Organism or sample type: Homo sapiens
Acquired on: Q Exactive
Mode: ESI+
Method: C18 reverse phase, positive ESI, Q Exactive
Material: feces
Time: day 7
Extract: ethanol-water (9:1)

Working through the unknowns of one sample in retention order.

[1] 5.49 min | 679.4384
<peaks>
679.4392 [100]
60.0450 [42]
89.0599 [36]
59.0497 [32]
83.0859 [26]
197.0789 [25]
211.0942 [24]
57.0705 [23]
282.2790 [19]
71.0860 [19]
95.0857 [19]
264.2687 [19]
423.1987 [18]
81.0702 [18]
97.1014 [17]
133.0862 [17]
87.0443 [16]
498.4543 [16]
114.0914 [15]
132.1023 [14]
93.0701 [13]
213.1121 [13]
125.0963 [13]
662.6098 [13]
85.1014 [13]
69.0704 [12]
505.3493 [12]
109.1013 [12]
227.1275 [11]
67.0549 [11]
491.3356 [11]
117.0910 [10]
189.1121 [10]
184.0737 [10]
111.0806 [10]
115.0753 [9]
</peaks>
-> Best ion formula, uncertain: C36H64NaO10+. A better scan would help confirm this. (p = 0.88).
Assigned peaks: m/z 679.4392 precursor; m/z 505.3493 C28H50NaO6+; m/z 423.1987 C20H32NaO8+; m/z 227.1275 C12H19O4+; m/z 213.1121 C11H17O4+; m/z 211.0942 C9H16NaO4+; m/z 197.0789 C8H14NaO4+; m/z 189.1121 C9H17O4+; m/z 184.0737 C9H12O4+•; m/z 125.0963 C8H13O+; m/z 117.0910 C6H13O2+; m/z 115.0753 C6H11O2+; m/z 111.0806 C7H11O+; m/z 109.1013 C8H13+; m/z 97.1014 C7H13+; m/z 95.0857 C7H11+; m/z 93.0701 C7H9+; m/z 87.0443 C4H7O2+; m/z 85.1014 C6H13+; m/z 83.0859 C6H11+; m/z 81.0702 C6H9+; m/z 71.0860 C5H11+; m/z 69.0704 C5H9+; m/z 67.0549 C5H7+; m/z 59.0497 C3H7O+; m/z 57.0705 C4H9+

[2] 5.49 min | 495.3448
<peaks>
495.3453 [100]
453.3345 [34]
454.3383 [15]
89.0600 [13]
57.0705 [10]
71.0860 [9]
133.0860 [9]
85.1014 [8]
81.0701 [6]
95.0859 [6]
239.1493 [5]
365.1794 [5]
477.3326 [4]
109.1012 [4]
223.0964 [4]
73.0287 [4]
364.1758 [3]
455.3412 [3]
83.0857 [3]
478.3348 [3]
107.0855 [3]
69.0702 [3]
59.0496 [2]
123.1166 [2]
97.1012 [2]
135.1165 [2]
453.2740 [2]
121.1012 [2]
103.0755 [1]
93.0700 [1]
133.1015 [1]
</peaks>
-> C30H48NaO4+; most likely C30H48O4 as [M+Na]+. No structure assigned. (p = 0.77).
Assigned peaks: m/z 495.3453 precursor; m/z 477.3326 C30H46NaO3+ loss of H2O; m/z 453.3345 C28H46NaO3+ loss of C2H2O; m/z 223.0964 C12H15O4+; m/z 135.1165 C10H15+; m/z 133.1015 C10H13+; m/z 123.1166 C9H15+; m/z 121.1012 C9H13+; m/z 109.1012 C8H13+; m/z 107.0855 C8H11+; m/z 103.0755 C5H11O2+; m/z 97.1012 C7H13+; m/z 95.0859 C7H11+; m/z 93.0700 C7H9+; m/z 85.1014 C6H13+; m/z 83.0857 C6H11+; m/z 81.0701 C6H9+; m/z 73.0287 C3H5O2+; m/z 71.0860 C5H11+; m/z 69.0702 C5H9+; m/z 59.0496 C3H7O+; m/z 57.0705 C4H9+
Ranked candidates for C30H48O4 [M+Na]+: CC(=O)Oc1cccc(CC=C(C)CCCC(C)CCCC(C)CCCC(C)C)c1OC(C)=O: 8%; CC(=O)Oc1ccc(CC=C(C)CCCC(C)CCCC(C)CCCC(C)C)cc1OC(C)=O: 6%; CC(=O)Oc1ccc(OC(C)=O)c(CC=C(C)CCCC(C)CCCC(C)CCCC(C)C)c1: 5%; something else: 81%

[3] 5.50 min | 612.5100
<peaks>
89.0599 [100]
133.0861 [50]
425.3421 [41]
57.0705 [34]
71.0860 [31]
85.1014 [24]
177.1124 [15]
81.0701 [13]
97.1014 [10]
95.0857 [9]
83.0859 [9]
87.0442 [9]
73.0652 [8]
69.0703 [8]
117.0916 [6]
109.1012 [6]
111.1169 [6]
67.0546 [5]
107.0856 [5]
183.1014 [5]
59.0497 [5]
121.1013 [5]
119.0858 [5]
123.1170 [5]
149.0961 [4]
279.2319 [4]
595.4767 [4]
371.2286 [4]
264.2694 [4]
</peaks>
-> Low-mass fragments fit 133.0861 C6H13O3+, 117.0916 C6H13O2+, 111.1169 C8H15+, 109.1012 C8H13+, 107.0856 C8H11+, 97.1014 C7H13+, 95.0857 C7H11+, 89.0599 C4H9O2+, 87.0442 C4H7O2+, 85.1014 C6H13+, 83.0859 C6H11+, 81.0701 C6H9+, 73.0652 C4H9O+, 71.0860 C5H11+, 69.0703 C5H9+, 67.0546 C5H7+, 57.0705 C4H9+.

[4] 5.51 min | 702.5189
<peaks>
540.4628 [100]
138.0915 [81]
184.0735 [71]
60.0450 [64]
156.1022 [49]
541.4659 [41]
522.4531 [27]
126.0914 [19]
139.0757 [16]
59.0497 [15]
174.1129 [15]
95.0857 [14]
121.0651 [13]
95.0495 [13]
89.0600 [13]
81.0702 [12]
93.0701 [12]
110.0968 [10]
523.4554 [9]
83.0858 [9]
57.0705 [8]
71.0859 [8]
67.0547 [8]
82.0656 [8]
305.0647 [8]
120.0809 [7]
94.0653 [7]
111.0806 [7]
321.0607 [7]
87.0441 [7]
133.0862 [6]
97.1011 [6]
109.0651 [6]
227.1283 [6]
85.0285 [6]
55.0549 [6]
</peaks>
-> Low-mass fragments fit 174.1129 C8H16NO3+, 156.1022 C8H14NO2+, 138.0915 C8H12NO+, 133.0862 C6H13O3+, 121.0651 C8H9O+, 120.0809 C8H10N+, 111.0806 C7H11O+, 110.0968 C7H12N+, 109.0651 C7H9O+, 97.1011 C7H13+, 95.0857 C7H11+, 95.0495 C6H7O+, 94.0653 C6H8N+, 93.0701 C7H9+, 89.0600 C4H9O2+, 87.0441 C4H7O2+, 85.0285 C4H5O2+, 83.0858 C6H11+, 82.0656 C5H8N+, 81.0702 C6H9+, 71.0859 C5H11+, 67.0547 C5H7+, 60.0450 C2H6NO+, 59.0497 C3H7O+, 57.0705 C4H9+, 55.0549 C4H7+.

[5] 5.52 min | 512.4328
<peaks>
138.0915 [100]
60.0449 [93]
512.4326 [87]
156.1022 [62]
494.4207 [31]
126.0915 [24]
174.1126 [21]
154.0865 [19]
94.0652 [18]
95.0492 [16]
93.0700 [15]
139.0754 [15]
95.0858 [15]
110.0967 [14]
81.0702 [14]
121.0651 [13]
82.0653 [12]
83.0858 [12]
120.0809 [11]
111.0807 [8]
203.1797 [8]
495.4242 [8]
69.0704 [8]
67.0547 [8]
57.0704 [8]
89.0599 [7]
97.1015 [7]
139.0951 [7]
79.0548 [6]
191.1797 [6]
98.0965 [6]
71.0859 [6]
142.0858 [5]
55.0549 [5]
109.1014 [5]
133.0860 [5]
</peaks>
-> Best ion formula, uncertain: C30H58NO5+. A better scan would help confirm this. (p = 0.64).
Assigned peaks: m/z 512.4326 precursor; m/z 494.4207 C30H56NO4+ loss of H2O; m/z 203.1797 C15H23+; m/z 191.1797 C14H23+; m/z 174.1126 C8H16NO3+; m/z 156.1022 C8H14NO2+; m/z 154.0865 C8H12NO2+; m/z 139.0754 C8H11O2+; m/z 121.0651 C8H9O+; m/z 111.0807 C7H11O+; m/z 109.1014 C8H13+; m/z 97.1015 C7H13+; m/z 95.0858 C7H11+; m/z 95.0492 C6H7O+; m/z 93.0700 C7H9+; m/z 83.0858 C6H11+; m/z 81.0702 C6H9+; m/z 79.0548 C6H7+; m/z 71.0859 C5H11+; m/z 69.0704 C5H9+; m/z 67.0547 C5H7+; m/z 57.0704 C4H9+; m/z 55.0549 C4H7+

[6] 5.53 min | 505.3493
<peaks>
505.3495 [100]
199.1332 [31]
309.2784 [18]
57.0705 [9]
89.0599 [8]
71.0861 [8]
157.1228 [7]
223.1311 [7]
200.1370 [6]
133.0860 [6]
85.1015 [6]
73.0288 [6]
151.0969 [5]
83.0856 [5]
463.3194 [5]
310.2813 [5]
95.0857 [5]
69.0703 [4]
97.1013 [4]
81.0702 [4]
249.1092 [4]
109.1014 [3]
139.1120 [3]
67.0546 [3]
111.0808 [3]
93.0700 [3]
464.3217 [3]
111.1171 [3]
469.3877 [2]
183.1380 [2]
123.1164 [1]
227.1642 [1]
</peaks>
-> Best ion formula, uncertain: C28H50NaO6+. Another ion of the same compound would help confirm this. (p = 0.68).
Assigned peaks: m/z 505.3495 precursor; m/z 249.1092 C12H18NaO4+; m/z 227.1642 C13H23O3+; m/z 223.1311 C11H20NaO3+; m/z 199.1332 C11H19O3+; m/z 183.1380 C11H19O2+; m/z 157.1228 C9H17O2+; m/z 151.0969 C6H15O4+; m/z 139.1120 C9H15O+; m/z 123.1164 C9H15+; m/z 111.1171 C8H15+; m/z 111.0808 C7H11O+; m/z 109.1014 C8H13+; m/z 97.1013 C7H13+; m/z 95.0857 C7H11+; m/z 93.0700 C7H9+; m/z 85.1015 C6H13+; m/z 83.0856 C6H11+; m/z 81.0702 C6H9+; m/z 73.0288 C3H5O2+; m/z 71.0861 C5H11+; m/z 69.0703 C5H9+; m/z 67.0546 C5H7+; m/z 57.0705 C4H9+

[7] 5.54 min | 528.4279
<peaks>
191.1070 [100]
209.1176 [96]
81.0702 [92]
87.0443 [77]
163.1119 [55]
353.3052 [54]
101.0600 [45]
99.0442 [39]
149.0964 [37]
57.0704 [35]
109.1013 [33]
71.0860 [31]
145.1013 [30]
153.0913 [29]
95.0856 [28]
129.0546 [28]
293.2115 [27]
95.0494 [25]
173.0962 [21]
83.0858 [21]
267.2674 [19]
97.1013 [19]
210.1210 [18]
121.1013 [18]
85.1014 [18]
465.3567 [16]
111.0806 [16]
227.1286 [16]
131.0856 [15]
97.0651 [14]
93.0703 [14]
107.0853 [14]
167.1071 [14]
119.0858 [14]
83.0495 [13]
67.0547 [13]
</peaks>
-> Best ion formula, uncertain: C30H58NO6+. (p = 0.59).
Assigned peaks: m/z 465.3567 C28H49O5+ loss of C2H9NO; m/z 353.3052 C22H41O3+; m/z 267.2674 C18H35O+; m/z 227.1286 C12H19O4+; m/z 209.1176 C12H17O3+; m/z 191.1070 C12H15O2+; m/z 173.0962 C12H13O+; m/z 167.1071 C10H15O2+; m/z 163.1119 C11H15O+; m/z 153.0913 C9H13O2+; m/z 149.0964 C10H13O+; m/z 145.1013 C11H13+; m/z 131.0856 C10H11+; m/z 129.0546 C6H9O3+; m/z 121.1013 C9H13+; m/z 119.0858 C9H11+; m/z 111.0806 C7H11O+; m/z 109.1013 C8H13+; m/z 107.0853 C8H11+; m/z 101.0600 C5H9O2+; m/z 99.0442 C5H7O2+; m/z 97.1013 C7H13+; m/z 97.0651 C6H9O+; m/z 95.0856 C7H11+; m/z 95.0494 C6H7O+; m/z 93.0703 C7H9+; m/z 87.0443 C4H7O2+; m/z 85.1014 C6H13+; m/z 83.0858 C6H11+; m/z 83.0495 C5H7O+; m/z 81.0702 C6H9+; m/z 71.0860 C5H11+; m/z 67.0547 C5H7+; m/z 57.0704 C4H9+

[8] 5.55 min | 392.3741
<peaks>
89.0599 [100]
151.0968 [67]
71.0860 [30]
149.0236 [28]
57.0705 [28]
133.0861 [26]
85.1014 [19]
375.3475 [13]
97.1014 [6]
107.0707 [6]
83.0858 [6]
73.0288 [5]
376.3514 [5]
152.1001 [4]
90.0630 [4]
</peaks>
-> Tentatively 2-[2-(2-hexadecoxyethoxy)ethoxy]ethanol, CCCCCCCCCCCCCCCCOCCOCCOCCO or a related isomer (C22H46O4, [M+NH4]+). (p = 0.51).
Assigned peaks: m/z 375.3475 C22H47O4+ loss of NH3; m/z 151.0968 C6H15O4+; m/z 107.0707 C4H11O3+; m/z 97.1014 C7H13+; m/z 85.1014 C6H13+; m/z 83.0858 C6H11+; m/z 73.0288 C3H5O2+; m/z 71.0860 C5H11+; m/z 57.0705 C4H9+
Ranked candidates for C22H46O4 [M+NH4]+: 2-[2-(2-hexadecoxyethoxy)ethoxy]ethanol, CCCCCCCCCCCCCCCCOCCOCCOCCO: 51%; 2-[2-[2-(2-hexyldecoxy)ethoxy]ethoxy]ethanol, CCCCCCCCC(CCCCCC)COCCOCCOCCO: 4%; CC(C)CCCCCCCCCCCCCOCCOCCOCCO (in silico): 3%; something else: 42%

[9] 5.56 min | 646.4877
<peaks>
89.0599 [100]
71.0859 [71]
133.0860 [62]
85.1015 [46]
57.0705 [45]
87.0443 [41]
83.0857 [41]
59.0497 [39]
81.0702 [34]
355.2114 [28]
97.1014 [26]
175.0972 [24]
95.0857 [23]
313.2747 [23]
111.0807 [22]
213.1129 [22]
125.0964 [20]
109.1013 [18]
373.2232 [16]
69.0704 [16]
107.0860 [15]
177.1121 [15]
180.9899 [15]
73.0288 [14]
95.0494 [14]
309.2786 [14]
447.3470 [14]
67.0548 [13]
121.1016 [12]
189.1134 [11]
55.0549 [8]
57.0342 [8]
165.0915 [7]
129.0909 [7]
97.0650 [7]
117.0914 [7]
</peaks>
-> Best ion formula, uncertain: C35H68NO9+.
Assigned peaks: m/z 373.2232 C19H33O7+; m/z 355.2114 C19H31O6+; m/z 313.2747 C19H37O3+; m/z 309.2786 C20H37O2+; m/z 213.1129 C11H17O4+; m/z 189.1134 C9H17O4+; m/z 175.0972 C8H15O4+; m/z 165.0915 C10H13O2+; m/z 129.0909 C7H13O2+; m/z 125.0964 C8H13O+; m/z 121.1016 C9H13+; m/z 117.0914 C6H13O2+; m/z 111.0807 C7H11O+; m/z 109.1013 C8H13+; m/z 107.0860 C8H11+; m/z 97.1014 C7H13+; m/z 97.0650 C6H9O+; m/z 95.0857 C7H11+; m/z 95.0494 C6H7O+; m/z 87.0443 C4H7O2+; m/z 85.1015 C6H13+; m/z 83.0857 C6H11+; m/z 81.0702 C6H9+; m/z 73.0288 C3H5O2+; m/z 71.0859 C5H11+; m/z 69.0704 C5H9+; m/z 67.0548 C5H7+; m/z 59.0497 C3H7O+; m/z 57.0705 C4H9+; m/z 57.0342 C3H5O+; m/z 55.0549 C4H7+

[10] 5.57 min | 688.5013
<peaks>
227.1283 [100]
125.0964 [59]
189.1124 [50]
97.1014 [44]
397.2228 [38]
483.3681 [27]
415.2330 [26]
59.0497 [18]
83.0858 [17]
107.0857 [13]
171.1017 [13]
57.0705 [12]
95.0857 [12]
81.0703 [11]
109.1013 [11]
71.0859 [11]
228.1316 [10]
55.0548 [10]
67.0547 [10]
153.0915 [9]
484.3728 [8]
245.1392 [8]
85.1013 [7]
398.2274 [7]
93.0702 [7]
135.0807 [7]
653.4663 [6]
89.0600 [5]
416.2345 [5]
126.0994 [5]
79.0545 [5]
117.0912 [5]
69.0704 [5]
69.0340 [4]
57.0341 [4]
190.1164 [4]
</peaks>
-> Best ion formula, uncertain: C37H70NO10+.
Assigned peaks: m/z 653.4663 C37H65O9+ loss of H2O + NH3; m/z 483.3681 C28H51O6+; m/z 415.2330 C21H35O8+; m/z 245.1392 C12H21O5+; m/z 227.1283 C12H19O4+; m/z 189.1124 C9H17O4+; m/z 171.1017 C9H15O3+; m/z 153.0915 C9H13O2+; m/z 135.0807 C9H11O+; m/z 125.0964 C8H13O+; m/z 117.0912 C6H13O2+; m/z 109.1013 C8H13+; m/z 107.0857 C8H11+; m/z 97.1014 C7H13+; m/z 95.0857 C7H11+; m/z 93.0702 C7H9+; m/z 85.1013 C6H13+; m/z 83.0858 C6H11+; m/z 81.0703 C6H9+; m/z 79.0545 C6H7+; m/z 71.0859 C5H11+; m/z 69.0704 C5H9+; m/z 69.0340 C4H5O+; m/z 67.0547 C5H7+; m/z 59.0497 C3H7O+; m/z 57.0705 C4H9+; m/z 57.0341 C3H5O+; m/z 55.0548 C4H7+

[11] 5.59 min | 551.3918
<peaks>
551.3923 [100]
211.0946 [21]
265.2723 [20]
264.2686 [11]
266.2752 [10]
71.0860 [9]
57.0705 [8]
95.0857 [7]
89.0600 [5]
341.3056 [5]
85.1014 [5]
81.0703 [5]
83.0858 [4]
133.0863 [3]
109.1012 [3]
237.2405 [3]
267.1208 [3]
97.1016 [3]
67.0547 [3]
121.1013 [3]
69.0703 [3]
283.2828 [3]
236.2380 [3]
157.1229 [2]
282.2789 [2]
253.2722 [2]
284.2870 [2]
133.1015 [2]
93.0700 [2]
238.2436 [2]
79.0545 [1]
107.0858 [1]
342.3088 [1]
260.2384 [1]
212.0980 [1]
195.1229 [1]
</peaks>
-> Best ion formula, uncertain: C30H56NaO7+.
Assigned peaks: m/z 551.3923 precursor; m/z 341.3056 C21H41O3+; m/z 267.1208 C12H20NaO5+; m/z 211.0946 C9H16NaO4+; m/z 195.1229 C8H19O5+; m/z 157.1229 C9H17O2+; m/z 133.1015 C10H13+; m/z 121.1013 C9H13+; m/z 109.1012 C8H13+; m/z 107.0858 C8H11+; m/z 97.1016 C7H13+; m/z 95.0857 C7H11+; m/z 93.0700 C7H9+; m/z 85.1014 C6H13+; m/z 83.0858 C6H11+; m/z 81.0703 C6H9+; m/z 79.0545 C6H7+; m/z 71.0860 C5H11+; m/z 69.0703 C5H9+; m/z 67.0547 C5H7+; m/z 57.0705 C4H9+

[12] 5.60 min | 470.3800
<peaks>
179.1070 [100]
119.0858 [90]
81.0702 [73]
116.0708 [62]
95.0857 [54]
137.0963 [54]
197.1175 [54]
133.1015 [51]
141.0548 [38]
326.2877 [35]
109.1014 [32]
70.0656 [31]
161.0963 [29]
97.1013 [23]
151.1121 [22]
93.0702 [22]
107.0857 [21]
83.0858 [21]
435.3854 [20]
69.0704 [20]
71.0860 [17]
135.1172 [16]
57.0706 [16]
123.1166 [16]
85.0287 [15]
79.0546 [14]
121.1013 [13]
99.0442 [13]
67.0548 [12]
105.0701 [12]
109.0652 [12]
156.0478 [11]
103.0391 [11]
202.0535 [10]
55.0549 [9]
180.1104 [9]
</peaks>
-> Low-mass fragments fit 151.1121 C10H15O+, 141.0548 C7H9O3+, 137.0963 C9H13O+, 135.1172 C10H15+, 133.1015 C10H13+, 123.1166 C9H15+, 121.1013 C9H13+, 119.0858 C9H11+, 116.0708 C5H10NO2+, 109.1014 C8H13+, 109.0652 C7H9O+, 107.0857 C8H11+, 105.0701 C8H9+, 103.0391 C4H7O3+, 99.0442 C5H7O2+, 97.1013 C7H13+, 95.0857 C7H11+, 93.0702 C7H9+, 85.0287 C4H5O2+, 83.0858 C6H11+, 81.0702 C6H9+, 79.0546 C6H7+, 71.0860 C5H11+, 70.0656 C4H8N+, 69.0704 C5H9+, 67.0548 C5H7+, 57.0706 C4H9+, 55.0549 C4H7+.

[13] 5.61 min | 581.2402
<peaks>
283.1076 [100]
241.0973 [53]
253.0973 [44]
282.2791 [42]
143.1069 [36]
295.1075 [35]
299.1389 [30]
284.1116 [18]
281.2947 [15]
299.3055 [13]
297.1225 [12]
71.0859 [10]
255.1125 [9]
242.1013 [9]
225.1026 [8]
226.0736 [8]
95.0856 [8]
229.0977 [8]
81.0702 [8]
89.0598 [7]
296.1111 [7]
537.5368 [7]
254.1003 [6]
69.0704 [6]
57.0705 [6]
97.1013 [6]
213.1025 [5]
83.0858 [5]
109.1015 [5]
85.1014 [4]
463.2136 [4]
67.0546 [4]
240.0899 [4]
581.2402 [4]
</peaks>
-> Low-mass fragments fit 143.1069 C8H15O2+, 97.1013 C7H13+, 95.0856 C7H11+, 89.0598 C4H9O2+, 81.0702 C6H9+, 71.0859 C5H11+, 69.0704 C5H9+, 57.0705 C4H9+.

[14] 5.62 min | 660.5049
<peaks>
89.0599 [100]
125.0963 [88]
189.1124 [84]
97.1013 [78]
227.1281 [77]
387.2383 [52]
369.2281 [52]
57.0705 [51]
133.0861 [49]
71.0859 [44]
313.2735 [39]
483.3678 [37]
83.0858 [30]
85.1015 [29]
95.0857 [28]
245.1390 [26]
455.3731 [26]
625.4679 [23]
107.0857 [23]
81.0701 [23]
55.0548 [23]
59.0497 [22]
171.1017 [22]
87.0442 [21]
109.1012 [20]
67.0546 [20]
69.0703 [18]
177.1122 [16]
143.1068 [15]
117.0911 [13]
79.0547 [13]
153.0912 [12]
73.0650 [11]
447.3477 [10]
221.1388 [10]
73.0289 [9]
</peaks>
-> Best ion formula, uncertain: C36H70NO9+.
Assigned peaks: m/z 625.4679 C36H65O8+ loss of H2O + NH3; m/z 483.3678 C28H51O6+; m/z 455.3731 C27H51O5+; m/z 387.2383 C20H35O7+; m/z 313.2735 C19H37O3+; m/z 245.1390 C12H21O5+; m/z 227.1281 C12H19O4+; m/z 189.1124 C9H17O4+; m/z 171.1017 C9H15O3+; m/z 153.0912 C9H13O2+; m/z 143.1068 C8H15O2+; m/z 125.0963 C8H13O+; m/z 117.0911 C6H13O2+; m/z 109.1012 C8H13+; m/z 107.0857 C8H11+; m/z 97.1013 C7H13+; m/z 95.0857 C7H11+; m/z 87.0442 C4H7O2+; m/z 85.1015 C6H13+; m/z 83.0858 C6H11+; m/z 81.0701 C6H9+; m/z 79.0547 C6H7+; m/z 73.0650 C4H9O+; m/z 73.0289 C3H5O2+; m/z 71.0859 C5H11+; m/z 69.0703 C5H9+; m/z 67.0546 C5H7+; m/z 59.0497 C3H7O+; m/z 57.0705 C4H9+; m/z 55.0548 C4H7+

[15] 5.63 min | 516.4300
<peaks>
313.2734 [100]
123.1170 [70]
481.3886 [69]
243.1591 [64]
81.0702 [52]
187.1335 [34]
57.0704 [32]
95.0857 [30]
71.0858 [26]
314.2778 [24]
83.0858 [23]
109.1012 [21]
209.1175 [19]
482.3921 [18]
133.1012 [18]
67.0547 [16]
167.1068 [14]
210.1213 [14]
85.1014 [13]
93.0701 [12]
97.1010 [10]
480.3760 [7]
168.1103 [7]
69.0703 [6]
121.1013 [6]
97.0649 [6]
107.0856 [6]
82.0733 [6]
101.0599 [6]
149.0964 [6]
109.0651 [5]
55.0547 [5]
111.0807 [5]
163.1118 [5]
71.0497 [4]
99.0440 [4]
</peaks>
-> Best ion formula, uncertain: C29H58NO6+.
Assigned peaks: m/z 481.3886 C29H53O5+ loss of H2O + NH3; m/z 313.2734 C19H37O3+; m/z 243.1591 C13H23O4+; m/z 209.1175 C12H17O3+; m/z 187.1335 C10H19O3+; m/z 167.1068 C10H15O2+; m/z 163.1118 C11H15O+; m/z 149.0964 C10H13O+; m/z 133.1012 C10H13+; m/z 123.1170 C9H15+; m/z 121.1013 C9H13+; m/z 111.0807 C7H11O+; m/z 109.1012 C8H13+; m/z 109.0651 C7H9O+; m/z 107.0856 C8H11+; m/z 101.0599 C5H9O2+; m/z 99.0440 C5H7O2+; m/z 97.1010 C7H13+; m/z 97.0649 C6H9O+; m/z 95.0857 C7H11+; m/z 93.0701 C7H9+; m/z 85.1014 C6H13+; m/z 83.0858 C6H11+; m/z 81.0702 C6H9+; m/z 71.0858 C5H11+; m/z 71.0497 C4H7O+; m/z 69.0703 C5H9+; m/z 67.0547 C5H7+; m/z 57.0704 C4H9+; m/z 55.0547 C4H7+

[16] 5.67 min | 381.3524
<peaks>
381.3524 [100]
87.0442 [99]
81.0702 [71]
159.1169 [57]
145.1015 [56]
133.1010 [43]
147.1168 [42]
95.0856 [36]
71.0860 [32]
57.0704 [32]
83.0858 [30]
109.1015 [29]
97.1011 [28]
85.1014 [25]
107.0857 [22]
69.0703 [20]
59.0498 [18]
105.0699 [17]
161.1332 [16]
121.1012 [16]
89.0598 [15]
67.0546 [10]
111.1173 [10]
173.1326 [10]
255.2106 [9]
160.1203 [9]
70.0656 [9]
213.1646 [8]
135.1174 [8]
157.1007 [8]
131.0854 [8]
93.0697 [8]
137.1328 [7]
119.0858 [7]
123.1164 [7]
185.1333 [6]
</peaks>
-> Low-mass fragments fit 173.1326 C13H17+, 161.1332 C12H17+, 159.1169 C12H15+, 157.1007 C12H13+, 147.1168 C11H15+, 145.1015 C11H13+, 137.1328 C10H17+, 135.1174 C10H15+, 133.1010 C10H13+, 131.0854 C10H11+, 123.1164 C9H15+, 121.1012 C9H13+, 119.0858 C9H11+, 111.1173 C8H15+, 109.1015 C8H13+, 107.0857 C8H11+, 105.0699 C8H9+, 97.1011 C7H13+, 95.0856 C7H11+, 93.0697 C7H9+, 89.0598 C4H9O2+, 87.0442 C4H7O2+, 85.1014 C6H13+, 83.0858 C6H11+, 81.0702 C6H9+, 71.0860 C5H11+, 70.0656 C4H8N+, 69.0703 C5H9+, 67.0546 C5H7+, 59.0498 C3H7O+, 57.0704 C4H9+.
